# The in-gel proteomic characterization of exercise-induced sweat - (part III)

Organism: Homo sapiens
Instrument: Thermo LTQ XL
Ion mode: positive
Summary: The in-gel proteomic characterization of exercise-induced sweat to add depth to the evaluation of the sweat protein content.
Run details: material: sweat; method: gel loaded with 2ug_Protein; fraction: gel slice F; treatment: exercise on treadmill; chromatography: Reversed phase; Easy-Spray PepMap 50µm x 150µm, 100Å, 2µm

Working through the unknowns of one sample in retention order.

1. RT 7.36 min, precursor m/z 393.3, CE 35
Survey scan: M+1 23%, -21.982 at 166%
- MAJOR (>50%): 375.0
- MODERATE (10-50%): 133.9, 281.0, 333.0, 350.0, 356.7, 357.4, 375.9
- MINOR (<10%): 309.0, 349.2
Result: Best ion formula, uncertain: C22H42NaO4+. This spectrum alone may not be enough to confirm it.

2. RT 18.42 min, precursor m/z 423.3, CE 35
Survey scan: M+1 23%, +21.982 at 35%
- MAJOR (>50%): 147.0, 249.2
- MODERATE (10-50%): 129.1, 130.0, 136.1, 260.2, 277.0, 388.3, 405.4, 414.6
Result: Best ion formula, uncertain: C21H35N4O5+. This spectrum alone may not be enough to confirm it. Confidence 0.55.

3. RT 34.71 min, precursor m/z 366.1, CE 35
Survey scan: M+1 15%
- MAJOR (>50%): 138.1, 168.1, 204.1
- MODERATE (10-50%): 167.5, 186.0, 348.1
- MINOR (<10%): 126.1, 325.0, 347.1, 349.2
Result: Best ion formula, uncertain: C14H24NO10+. This spectrum alone may not be enough to confirm it. Confidence 0.74.

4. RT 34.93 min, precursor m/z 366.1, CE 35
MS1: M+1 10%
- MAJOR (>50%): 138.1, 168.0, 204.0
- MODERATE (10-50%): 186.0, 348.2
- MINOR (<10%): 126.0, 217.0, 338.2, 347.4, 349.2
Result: Best ion formula, uncertain: C14H24NO10+. This spectrum alone may not be enough to confirm it.

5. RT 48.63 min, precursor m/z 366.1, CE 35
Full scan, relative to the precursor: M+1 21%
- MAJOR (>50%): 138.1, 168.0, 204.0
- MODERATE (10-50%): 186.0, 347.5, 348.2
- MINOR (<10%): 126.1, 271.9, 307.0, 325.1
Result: Best ion formula, uncertain: C14H24NO10+. This spectrum alone may not be enough to confirm it.

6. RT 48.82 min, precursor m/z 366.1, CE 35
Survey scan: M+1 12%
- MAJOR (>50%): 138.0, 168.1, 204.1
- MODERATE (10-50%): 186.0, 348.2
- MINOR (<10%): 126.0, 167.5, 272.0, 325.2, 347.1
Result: [M+H-H2O]+ of C14H25NO11; a weak lead is Glycan Lacto-N-biose, CC(=O)NC1C(O)OC(CO)C(O)C1OC1OC(CO)C(O)C(O)C1O or something close to it. This spectrum alone may not be enough to confirm it. Confidence 0.68.
Candidates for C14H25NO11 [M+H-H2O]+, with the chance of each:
Glycan Lacto-N-biose, CC(=O)NC1C(O)OC(CO)C(O)C1OC1OC(CO)C(O)C(O)C1O (14%)
Gal.beta.1-4GlcNAc, CC(=O)NC1C(O)OC(CO)C(OC2OC(CO)C(O)C(O)C2O)C1O (5%)
GlcNAcbeta1-3Galbeta, CC(=O)NC1C(OC2C(O)C(O)OC(CO)C2O)OC(CO)C(O)C1O (3%)
beta-Galp-(1->6)-GlcNAcp, CC(=O)NC1C(O)OC(COC2OC(CO)C(O)C(O)C2O)C(O)C1O (3%)
beta-GalNAc-(1->4)-Gal, CC(=O)NC1C(OC2C(CO)OC(O)C(O)C2O)OC(CO)C(O)C1O (3%)
something else (72%)

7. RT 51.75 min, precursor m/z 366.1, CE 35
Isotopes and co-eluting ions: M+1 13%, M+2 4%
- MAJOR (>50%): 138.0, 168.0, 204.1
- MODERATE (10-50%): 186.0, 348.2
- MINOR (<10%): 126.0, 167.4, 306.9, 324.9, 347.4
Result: Best ion formula, uncertain: C14H24NO10+. This spectrum alone may not be enough to confirm it. Confidence 0.84.

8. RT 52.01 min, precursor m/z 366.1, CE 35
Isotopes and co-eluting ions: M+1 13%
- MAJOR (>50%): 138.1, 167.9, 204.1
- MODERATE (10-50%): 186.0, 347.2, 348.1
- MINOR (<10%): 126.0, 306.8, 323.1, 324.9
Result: Best ion formula, uncertain: C14H24NO10+. This spectrum alone may not be enough to confirm it.

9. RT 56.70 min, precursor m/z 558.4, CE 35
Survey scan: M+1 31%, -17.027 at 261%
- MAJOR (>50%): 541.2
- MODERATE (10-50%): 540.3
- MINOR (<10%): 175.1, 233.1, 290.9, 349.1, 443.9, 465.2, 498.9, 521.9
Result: Best ion formula, uncertain: C27H60NO10+. This spectrum alone may not be enough to confirm it.

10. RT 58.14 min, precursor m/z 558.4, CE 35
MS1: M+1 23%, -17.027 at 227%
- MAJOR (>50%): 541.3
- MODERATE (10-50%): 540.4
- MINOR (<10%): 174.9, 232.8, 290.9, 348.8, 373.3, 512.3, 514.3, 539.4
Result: Best ion formula, uncertain: C27H60NO10+. This spectrum alone may not be enough to confirm it.

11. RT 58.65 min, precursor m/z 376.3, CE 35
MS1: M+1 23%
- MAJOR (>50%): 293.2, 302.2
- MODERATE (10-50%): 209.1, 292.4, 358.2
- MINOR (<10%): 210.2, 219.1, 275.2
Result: Best ion formula, uncertain: C21H34N3O3+. This spectrum alone may not be enough to confirm it. Confidence 0.76.
Candidates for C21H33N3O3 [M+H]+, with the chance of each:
CC(C)(C)C(=O)Nc1cc(NC(=O)C(C)(C)C)cc(NC(=O)C(C)(C)C)c1 (32%)
CC(C)CC(=O)N1CCC(Oc2nc(C(C)C)nc3c2CCOCC3)CC1 (7%)
N-[3,5-bis(2-methylbutanoylamino)phenyl]-2-methylbutanamide, CCC(C)C(=O)Nc1cc(NC(=O)C(C)CC)cc(NC(=O)C(C)CC)c1 (3%)
something else (58%)

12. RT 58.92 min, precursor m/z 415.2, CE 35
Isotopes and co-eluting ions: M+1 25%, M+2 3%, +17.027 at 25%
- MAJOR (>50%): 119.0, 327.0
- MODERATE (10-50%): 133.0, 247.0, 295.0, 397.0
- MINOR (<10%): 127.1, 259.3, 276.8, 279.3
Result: Best ion formula, uncertain: C24H31O6+. This spectrum alone may not be enough to confirm it.

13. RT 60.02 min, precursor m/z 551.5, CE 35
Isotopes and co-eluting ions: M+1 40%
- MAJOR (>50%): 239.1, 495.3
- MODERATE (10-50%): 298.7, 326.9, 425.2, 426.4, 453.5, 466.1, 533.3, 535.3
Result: Best ion formula, uncertain: C35H67O4+. This spectrum alone may not be enough to confirm it.

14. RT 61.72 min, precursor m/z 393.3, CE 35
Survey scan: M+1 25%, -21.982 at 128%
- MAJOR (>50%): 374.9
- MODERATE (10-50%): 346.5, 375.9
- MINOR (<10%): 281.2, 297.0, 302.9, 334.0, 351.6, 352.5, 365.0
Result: Best ion formula, uncertain: C24H41O4+. This spectrum alone may not be enough to confirm it.
